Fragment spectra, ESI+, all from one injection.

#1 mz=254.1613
254.161: 82 precursor
196.116: 93
195.113: 999 C10H15N2O2+
194.129: 41 C10H16N3O+
167.118: 251 C9H15N2O+
154.074: 23
125.071: 216 C6H9N2O+
122.096: 22
98.060: 90 C5H8NO+
70.066: 26
Interpretation: Tentatively Verpacamide A, NC(N)=NCCCC1NC(=O)C2CCCN2C1=O or a related isomer (C11H19N5O2, [M+H]+). Likely class: Carboxylic acids and derivatives. Confidence 0.68. Elutes at 25 s.
Possible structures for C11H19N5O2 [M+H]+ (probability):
Verpacamide A, NC(N)=NCCCC1NC(=O)C2CCCN2C1=O, p=68%
none of these, p=32%

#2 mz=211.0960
150.060: 61
149.059: 447 C9H9O2+ (piece *CCOC(=O)c1ccccc1)
106.040: 47
105.034: 999 C7H5O+ benzoyl
95.049: 107 C6H7O+
Interpretation: [M+H]+ of C11H14O4, probably 2-(2-Hydroxyethoxy)ethyl benzoate, O=C(OCCOCCO)c1ccccc1. Likely class: Benzene and substituted derivatives. Confidence 0.75. Elutes at 4 s.
Possible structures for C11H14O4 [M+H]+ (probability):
2-(2-Hydroxyethoxy)ethyl benzoate, O=C(OCCOCCO)c1ccccc1, p=75%
none of these, p=25%

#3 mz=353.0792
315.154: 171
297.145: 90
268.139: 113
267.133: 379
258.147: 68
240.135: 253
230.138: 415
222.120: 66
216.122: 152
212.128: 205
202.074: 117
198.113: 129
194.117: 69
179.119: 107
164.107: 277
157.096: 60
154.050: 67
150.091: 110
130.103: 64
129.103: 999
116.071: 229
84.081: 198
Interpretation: By mass alone: 116.071 C5H10NO2+, 84.081 C5H10N+. Elutes at 27 s.

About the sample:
Species: Homo sapiens
Mass spectrometer: maXis
Preparation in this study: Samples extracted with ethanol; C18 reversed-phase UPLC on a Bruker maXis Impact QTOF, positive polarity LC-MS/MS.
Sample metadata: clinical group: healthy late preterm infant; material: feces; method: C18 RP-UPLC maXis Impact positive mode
